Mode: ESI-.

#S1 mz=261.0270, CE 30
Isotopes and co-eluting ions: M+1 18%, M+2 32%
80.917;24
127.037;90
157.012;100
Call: Ion formula probably C6H13O9S-. This ion alone may not settle the call. Some main peaks are unassigned, so the spectrum may be mixed. RT 3.2 min.

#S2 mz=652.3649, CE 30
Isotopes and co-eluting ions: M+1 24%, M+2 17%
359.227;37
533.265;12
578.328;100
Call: Ion formula probably C34H54NO11-. (p = 0.57). RT 3.3 min.
Peaks:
578.328 C31H48NO9- (loss of C3H6O2)

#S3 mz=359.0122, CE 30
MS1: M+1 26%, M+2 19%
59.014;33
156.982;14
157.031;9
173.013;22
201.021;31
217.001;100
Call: Small ions: 59.014 C2H3O2-. Tentative formulas, best first: C10H15O10S2- (score 0.17, explains 96%). RT 3.3 min.

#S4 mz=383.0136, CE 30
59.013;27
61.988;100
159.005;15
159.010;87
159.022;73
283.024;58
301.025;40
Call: Small ions: 59.013 C2H3O2-. Tentative formulas, best first: C18H11N2O4S2- (score 0.19, explains 100%); C12H10F3N2O7S- (score 0.10, explains 100%). The spectrum may be mixed. RT 3.3 min.

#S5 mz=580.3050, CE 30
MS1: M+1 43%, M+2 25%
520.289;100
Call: Ion formula probably C26H53ClNNaO7P-. This ion alone may not settle the call. (p = 0.51). RT 3.3 min.
Peaks:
520.289 C24H49ClNNaO5P- (loss of C2H4O2)

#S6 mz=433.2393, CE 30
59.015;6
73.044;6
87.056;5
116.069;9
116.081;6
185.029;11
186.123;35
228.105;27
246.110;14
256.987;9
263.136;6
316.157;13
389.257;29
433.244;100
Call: Small ions: 87.056 C3H7N2O-, 59.015 C2H3O2-. RT 3.3 min.

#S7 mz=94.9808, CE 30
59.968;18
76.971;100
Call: Ion formula probably CH3O3S-. This ion alone may not settle the call. (p = 0.58). RT 3.3 min.
Peaks:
76.971 CHO2S- (loss of H2O)

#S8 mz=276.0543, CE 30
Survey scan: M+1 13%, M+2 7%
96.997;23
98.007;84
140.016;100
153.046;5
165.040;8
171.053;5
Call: Tentative formulas, best first: C10H14NO6S- (score 0.66, explains 95%). Top candidate: [M-H]- of C10H15NO6S. Under C10H14NO6S-: fragment formulas: 165.040 C5H9O6-, 140.016 C6H6NOS-, 98.007 C4H4NS-, 96.997 CH5O3S-. RT 3.3 min.

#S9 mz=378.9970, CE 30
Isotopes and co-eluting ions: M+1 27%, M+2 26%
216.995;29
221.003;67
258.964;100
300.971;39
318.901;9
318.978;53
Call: Likely inorganic or metal-containing ion. (p = 0.80). RT 3.3 min.

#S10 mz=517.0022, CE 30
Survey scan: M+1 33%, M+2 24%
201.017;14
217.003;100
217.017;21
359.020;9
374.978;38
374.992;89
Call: Likely metal adduct ion. (p = 0.51). RT 3.3 min.

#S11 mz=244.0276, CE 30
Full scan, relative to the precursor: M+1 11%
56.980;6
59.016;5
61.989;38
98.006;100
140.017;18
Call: Tentative formulas, best first: C9H10NO5S- (score 0.54, explains 91%). Under C9H10NO5S-: fragment formulas: 140.017 C6H6NOS-, 98.006 C4H4NS-, 56.980 C2HS-. RT 3.3 min.

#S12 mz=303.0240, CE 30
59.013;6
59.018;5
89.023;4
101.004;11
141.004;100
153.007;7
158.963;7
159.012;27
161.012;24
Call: Small ions: 59.013 C2H3O2-. Tentative formulas, best first: C11H9F2N2O4S- (score 0.12, explains 97%). RT 3.3 min.

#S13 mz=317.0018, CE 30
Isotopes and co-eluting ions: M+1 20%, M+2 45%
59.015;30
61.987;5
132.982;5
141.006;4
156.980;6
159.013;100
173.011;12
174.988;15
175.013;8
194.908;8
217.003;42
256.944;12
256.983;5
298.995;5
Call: Small ions: 59.015 C2H3O2-. Tentative formulas, best first: C8H14ClN2O5S2- (score 0.11, explains 94%). RT 3.3 min.

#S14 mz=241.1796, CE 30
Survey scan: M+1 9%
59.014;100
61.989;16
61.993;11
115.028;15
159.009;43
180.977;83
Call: Ion formula probably C14H25O3-. Some main peaks are unassigned, so the spectrum may be mixed. RT 3.3 min.

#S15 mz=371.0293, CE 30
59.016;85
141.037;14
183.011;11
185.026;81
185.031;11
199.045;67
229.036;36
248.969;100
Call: Tentative formulas, best first: C15H10F3N2O4S- (score 0.13, explains 100%). RT 3.3 min.

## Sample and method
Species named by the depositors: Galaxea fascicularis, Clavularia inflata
MS platform: ABI Sciex 6600 TripleTOF
Material: whole coral holobiont
Time: 72 h
Treatment: control (27 °C)
Method: HILIC, negative mode
Run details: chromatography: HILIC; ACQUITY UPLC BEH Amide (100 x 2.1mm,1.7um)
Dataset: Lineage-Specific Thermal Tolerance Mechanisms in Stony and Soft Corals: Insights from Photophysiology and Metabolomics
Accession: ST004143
